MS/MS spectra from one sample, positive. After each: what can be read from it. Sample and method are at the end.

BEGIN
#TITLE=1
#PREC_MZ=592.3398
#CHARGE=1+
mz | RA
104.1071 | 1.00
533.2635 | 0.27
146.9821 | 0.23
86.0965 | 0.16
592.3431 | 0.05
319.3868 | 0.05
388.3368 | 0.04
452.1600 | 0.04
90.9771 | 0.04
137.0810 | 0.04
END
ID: A weak lead: LPC 22:5, C30H52NO7P, [M+Na]+. Elutes at 371 s.
Peak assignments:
592.3431 C30H52NNaO7P+ (precursor)
533.2635 C27H43NaO7P+ (C3H9N lost)
146.9821 C2H5NaO4P+
104.1071 C5H14NO+
86.0965 C5H12N+

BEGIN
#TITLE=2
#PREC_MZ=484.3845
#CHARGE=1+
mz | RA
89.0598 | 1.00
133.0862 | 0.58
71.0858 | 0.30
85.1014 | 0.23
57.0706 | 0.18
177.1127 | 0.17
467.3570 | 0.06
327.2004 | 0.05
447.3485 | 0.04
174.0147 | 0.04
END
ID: Tentatively CCCCCCCCCCOCCOCCOCCOCCOCCOCCOCCO or a related isomer (C24H50O8, [M+NH4]+). Likely class: Organooxygen compounds. Elutes at 379 s.
Peak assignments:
467.3570 C24H51O8+ (NH3 lost)
327.2004 C14H31O8+
177.1127 C8H17O4+
133.0862 C6H13O3+
89.0598 C4H9O2+
85.1014 C6H13+
71.0858 C5H11+
57.0706 C4H9+
Possible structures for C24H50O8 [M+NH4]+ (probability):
CCCCCCCCCCOCCOCCOCCOCCOCCOCCOCCO: 0.66
not listed: 0.34

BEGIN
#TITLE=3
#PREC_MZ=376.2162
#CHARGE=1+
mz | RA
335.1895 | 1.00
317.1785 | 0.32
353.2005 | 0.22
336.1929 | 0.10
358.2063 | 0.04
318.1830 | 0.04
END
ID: No confident formula. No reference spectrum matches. Elutes at 378 s.

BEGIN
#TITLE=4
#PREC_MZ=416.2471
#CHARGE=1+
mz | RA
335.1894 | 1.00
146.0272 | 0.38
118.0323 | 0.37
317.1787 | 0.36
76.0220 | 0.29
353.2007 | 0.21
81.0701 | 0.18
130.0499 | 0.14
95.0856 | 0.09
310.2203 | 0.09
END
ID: Candidate ion formulas, none certain: C21H38NO5S+ (94% of fragment height). The first would be C21H37NO5S as [M+H]+. Under C21H38NO5S+: fragment formulas: 335.1894 C16H31O5S+, 317.1787 C16H29O4S+, 310.2203 C18H32NOS+, 146.0272 C5H8NO2S+, 130.0499 C5H8NO3+, 118.0323 C4H8NOS+, 95.0856 C7H11+, 81.0701 C6H9+, 76.0220 C2H6NS+. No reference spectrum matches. Elutes at 378 s.

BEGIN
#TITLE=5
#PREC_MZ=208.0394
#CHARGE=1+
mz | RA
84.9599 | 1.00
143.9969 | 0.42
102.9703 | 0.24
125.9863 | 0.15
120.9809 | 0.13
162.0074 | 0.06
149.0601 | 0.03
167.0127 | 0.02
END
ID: Reads as calcium adduct ion (CaC7H10N3O2+). Elutes at 371 s.

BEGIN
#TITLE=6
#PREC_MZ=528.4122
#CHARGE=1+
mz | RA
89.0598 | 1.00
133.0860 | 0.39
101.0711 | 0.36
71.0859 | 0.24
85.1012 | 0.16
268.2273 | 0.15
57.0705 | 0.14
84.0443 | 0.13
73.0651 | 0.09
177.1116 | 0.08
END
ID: Tentatively CCCCCCCCCCOCCOCCOCCOCCOCCOCCOCCOCCO or a related isomer (C26H54O9, [M+NH4]+). Likely class: Organooxygen compounds. A better scan would help confirm this. Elutes at 378 s.
Peak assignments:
268.2273 C16H30NO2+
177.1116 C8H17O4+
133.0860 C6H13O3+
89.0598 C4H9O2+
85.1012 C6H13+
73.0651 C4H9O+
71.0859 C5H11+
57.0705 C4H9+
Possible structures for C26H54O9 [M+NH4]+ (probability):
CCCCCCCCCCOCCOCCOCCOCCOCCOCCOCCOCCO: 0.57
not listed: 0.43

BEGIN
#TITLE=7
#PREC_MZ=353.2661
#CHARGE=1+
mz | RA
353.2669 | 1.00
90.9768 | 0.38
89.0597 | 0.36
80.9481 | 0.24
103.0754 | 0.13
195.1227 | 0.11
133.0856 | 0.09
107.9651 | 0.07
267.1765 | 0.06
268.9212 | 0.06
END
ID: Ion formula C19H38NaO4+; adduct and structure open. This ion alone may not settle the call. Elutes at 377 s.

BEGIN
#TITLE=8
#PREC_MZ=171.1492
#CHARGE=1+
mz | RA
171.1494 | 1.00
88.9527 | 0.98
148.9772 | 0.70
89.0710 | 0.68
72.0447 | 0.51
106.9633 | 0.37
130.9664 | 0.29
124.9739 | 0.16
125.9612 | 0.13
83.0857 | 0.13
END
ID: C9H19N2O+; most likely C9H18N2O as [M+H]+. No structure assigned. Much of the strong signal is not assigned to this ion. Elutes at 382 s.

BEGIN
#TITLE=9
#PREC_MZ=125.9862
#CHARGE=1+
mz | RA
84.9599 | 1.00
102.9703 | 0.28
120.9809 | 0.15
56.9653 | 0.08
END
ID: Reads as calcium adduct ion (CaC3H4NO2+). Elutes at 374 s.

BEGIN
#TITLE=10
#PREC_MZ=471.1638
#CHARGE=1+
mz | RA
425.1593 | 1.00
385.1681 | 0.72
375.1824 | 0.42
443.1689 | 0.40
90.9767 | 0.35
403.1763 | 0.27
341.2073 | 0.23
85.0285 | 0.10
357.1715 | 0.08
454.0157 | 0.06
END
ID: Precursor loses CO to 443.1689, CH2O2 to 425.1593. By mass alone: 85.0285 C4H5O2+. No confident formula. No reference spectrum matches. Elutes at 380 s.

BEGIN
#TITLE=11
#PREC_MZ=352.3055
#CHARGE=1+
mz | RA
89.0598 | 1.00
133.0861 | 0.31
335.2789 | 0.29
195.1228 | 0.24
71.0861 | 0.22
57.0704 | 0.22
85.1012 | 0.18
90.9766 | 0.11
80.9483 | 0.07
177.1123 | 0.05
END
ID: Tentatively 2-[2-[2-(2-decoxyethoxy)ethoxy]ethoxy]ethanol, CCCCCCCCCCOCCOCCOCCOCCO or a related isomer (C18H38O5, [M+NH4]+). Likely class: Organooxygen compounds. Elutes at 380 s.
Peak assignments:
335.2789 C18H39O5+ (NH3 lost)
195.1228 C8H19O5+
85.1012 C6H13+
71.0861 C5H11+
57.0704 C4H9+
Possible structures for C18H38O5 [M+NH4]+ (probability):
2-[2-[2-(2-decoxyethoxy)ethoxy]ethoxy]ethanol, CCCCCCCCCCOCCOCCOCCOCCO: 0.62
2-[2-[2-[2-(8-methylnonoxy)ethoxy]ethoxy]ethoxy]ethanol, CC(C)CCCCCCCOCCOCCOCCOCCO: 0.07
not listed: 0.31

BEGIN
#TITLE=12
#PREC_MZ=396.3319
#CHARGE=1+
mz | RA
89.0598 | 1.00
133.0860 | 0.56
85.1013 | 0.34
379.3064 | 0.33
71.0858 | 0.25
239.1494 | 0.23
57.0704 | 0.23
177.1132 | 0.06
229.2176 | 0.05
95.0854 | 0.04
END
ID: Tentatively 2-[2-[2-[2-(2-decoxyethoxy)ethoxy]ethoxy]ethoxy]ethanol, CCCCCCCCCCOCCOCCOCCOCCOCCO or a related isomer (C20H42O6, [M+NH4]+). Elutes at 379 s.
Peak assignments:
379.3064 C20H43O6+ (NH3 lost)
239.1494 C10H23O6+
177.1132 C8H17O4+
133.0860 C6H13O3+
95.0854 C7H11+
89.0598 C4H9O2+
85.1013 C6H13+
71.0858 C5H11+
57.0704 C4H9+
Possible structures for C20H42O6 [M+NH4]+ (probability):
2-[2-[2-[2-(2-decoxyethoxy)ethoxy]ethoxy]ethoxy]ethanol, CCCCCCCCCCOCCOCCOCCOCCOCCO: 0.52
CCCCC(C)CCCCOCCOCCOCCOCCOCCO: 0.06
CCCCCCC(C)CCOCCOCCOCCOCCOCCO: 0.05
CC(C)CCCCCCCOCCOCCOCCOCCOCCO: 0.04
CCCCCC(C)CCCOCCOCCOCCOCCOCCO: 0.04
not listed: 0.29

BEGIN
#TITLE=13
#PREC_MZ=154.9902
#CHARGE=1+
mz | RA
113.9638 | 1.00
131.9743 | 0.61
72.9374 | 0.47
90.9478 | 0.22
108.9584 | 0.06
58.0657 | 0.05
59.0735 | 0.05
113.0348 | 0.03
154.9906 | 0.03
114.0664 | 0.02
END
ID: Reads as inorganic or metal-containing ion. Elutes at 383 s.

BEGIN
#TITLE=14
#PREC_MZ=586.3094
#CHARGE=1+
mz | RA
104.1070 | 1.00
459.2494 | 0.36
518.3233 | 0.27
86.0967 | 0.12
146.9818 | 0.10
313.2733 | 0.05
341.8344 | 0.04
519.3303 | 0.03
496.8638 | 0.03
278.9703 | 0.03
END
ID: By mass alone: 104.1070 C5H14NO+, 86.0967 C5H12N+. No confident formula. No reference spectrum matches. Elutes at 375 s.

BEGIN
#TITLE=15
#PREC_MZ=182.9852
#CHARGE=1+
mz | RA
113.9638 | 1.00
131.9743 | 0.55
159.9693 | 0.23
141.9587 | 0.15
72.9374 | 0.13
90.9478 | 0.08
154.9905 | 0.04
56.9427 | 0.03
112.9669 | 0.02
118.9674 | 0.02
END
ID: Reads as inorganic or metal-containing ion. Elutes at 384 s.
